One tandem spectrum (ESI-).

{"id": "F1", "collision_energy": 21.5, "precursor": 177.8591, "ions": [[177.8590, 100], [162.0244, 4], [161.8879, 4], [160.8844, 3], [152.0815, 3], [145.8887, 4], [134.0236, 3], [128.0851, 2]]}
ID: Likely inorganic or metal-containing ion. A better scan would help confirm this. Estimated probability 0.78. Retention time: 33.7 min.

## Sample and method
Sample origin: Solanum lycopersicum
Acquired on: Thermo Q Exactive Plus Orbitrap
Study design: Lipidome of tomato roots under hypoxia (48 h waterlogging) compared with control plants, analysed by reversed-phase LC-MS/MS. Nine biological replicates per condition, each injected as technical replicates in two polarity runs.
Sample metadata: strain: Moneymaker; extract: isopropanol/chloroform/methanol lipid extraction; treatment: hypoxia (48 h waterlogging); material: roots; method: C30 reversed phase, negative mode
Dataset: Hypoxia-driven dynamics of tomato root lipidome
